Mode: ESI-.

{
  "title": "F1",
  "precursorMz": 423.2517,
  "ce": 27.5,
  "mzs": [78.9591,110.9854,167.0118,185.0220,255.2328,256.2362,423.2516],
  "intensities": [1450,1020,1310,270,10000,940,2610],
  "annotation": ["O3P-","CH4O4P-","C4H8O5P-","","C16H31O2-","","C20H40O7P- precursor"]
}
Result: [M-H]- of C20H41O7P; a weak lead is CCCCCCCCCCCCCCCC(=O)OCC(O)COP(=O)(O)OC or something close to it. Likely class: Glycerophospholipids. (p = 0.56).
Candidates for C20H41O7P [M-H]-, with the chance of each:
CCCCCCCCCCCCCCCC(=O)OCC(O)COP(=O)(O)OC: 56%
CCCCCCCCCCCCCCCC(=O)OC(CO)COP(=O)(O)OC (in silico): 4%
(2-methoxy-3-phosphonooxypropyl) hexadecanoate, CCCCCCCCCCCCCCCC(=O)OCC(COP(=O)(O)O)OC: 4%
something else: 36%

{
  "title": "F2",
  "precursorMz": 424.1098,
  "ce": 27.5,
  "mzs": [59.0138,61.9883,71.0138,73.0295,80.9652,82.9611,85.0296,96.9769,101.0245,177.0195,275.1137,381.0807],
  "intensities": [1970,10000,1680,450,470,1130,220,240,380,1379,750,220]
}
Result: Low-mass fragments fit 71.0138 C3H3O2-, 59.0138 C2H3O2-.

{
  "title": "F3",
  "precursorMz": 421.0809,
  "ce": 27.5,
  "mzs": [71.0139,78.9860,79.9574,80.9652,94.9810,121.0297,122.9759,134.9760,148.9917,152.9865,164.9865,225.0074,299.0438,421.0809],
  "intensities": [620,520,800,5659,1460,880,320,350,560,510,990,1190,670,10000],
  "annotation": ["C3H3O2-","CH3O2S-","","HO3S-","CH3O3S-","C7H5O2-","C2H3O4S-","C3H3O4S-","C4H5O4S-","C3H5O5S-","C4H5O5S-","C6H9O7S-","C9H15O9S-","C16H21O11S- precursor"]
}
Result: Likely formula C16H22O11S ([M-H]-, ion C16H21O11S-). (p = 0.86).

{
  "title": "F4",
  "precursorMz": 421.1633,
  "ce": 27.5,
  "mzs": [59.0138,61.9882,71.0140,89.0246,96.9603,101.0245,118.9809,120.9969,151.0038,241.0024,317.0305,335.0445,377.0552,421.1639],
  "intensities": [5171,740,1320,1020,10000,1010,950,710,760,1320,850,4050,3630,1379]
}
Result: Low-mass fragments fit 101.0245 C4H5O3-, 89.0246 C3H5O3-, 71.0140 C3H3O2-, 59.0138 C2H3O2-.

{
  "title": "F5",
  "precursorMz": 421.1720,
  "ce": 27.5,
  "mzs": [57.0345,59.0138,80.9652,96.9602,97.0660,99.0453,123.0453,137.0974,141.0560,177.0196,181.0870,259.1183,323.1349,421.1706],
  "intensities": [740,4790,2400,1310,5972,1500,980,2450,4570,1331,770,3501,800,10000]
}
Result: Neutral losses: C12H20O10 to 97.0660. Low-mass fragments fit 141.0560 C7H9O3-, 137.0974 C9H13O-, 123.0453 C7H7O2-, 99.0453 C5H7O2-, 97.0660 C6H9O-, 59.0138 C2H3O2-, 57.0345 C3H5O-.

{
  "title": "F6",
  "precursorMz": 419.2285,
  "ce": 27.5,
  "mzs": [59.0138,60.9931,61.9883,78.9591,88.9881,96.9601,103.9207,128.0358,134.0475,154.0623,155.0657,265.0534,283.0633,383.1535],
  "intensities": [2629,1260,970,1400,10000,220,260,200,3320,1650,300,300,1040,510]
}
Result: Low-mass fragments fit 154.0623 C6H8N3O2-, 134.0475 C5H4N5-, 59.0138 C2H3O2-. Often a marker: 134.0475 (deprotonated adenine); isomers are possible.

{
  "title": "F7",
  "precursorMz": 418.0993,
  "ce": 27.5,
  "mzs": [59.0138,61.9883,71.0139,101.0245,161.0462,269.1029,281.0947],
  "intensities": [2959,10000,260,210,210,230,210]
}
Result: Low-mass fragments fit 59.0138 C2H3O2-. Ranked ion formulas (unconfirmed): C16H20NO12- (91% of fragment height).

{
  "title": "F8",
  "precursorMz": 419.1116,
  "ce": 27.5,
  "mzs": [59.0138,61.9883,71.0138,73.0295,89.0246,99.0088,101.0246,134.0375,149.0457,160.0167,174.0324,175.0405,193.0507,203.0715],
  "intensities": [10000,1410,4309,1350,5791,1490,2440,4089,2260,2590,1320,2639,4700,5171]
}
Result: Low-mass fragments fit 101.0246 C4H5O3-, 99.0088 C4H3O3-, 89.0246 C3H5O3-, 73.0295 C3H5O2-, 71.0138 C3H3O2-, 59.0138 C2H3O2-. Often a marker: 89.0246 (lactate); isomers are possible. Ranked ion formulas (unconfirmed): C16H23N2O9S- (97% of fragment height); C24H19O7- (90% of fragment height).

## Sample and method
Organism listed for the study: Coriandrum sativum
Mass spectrometer: Q Exactive
Dataset: Reference metabolome of Coriandrum sativum, several tissues, redundant spectra removed
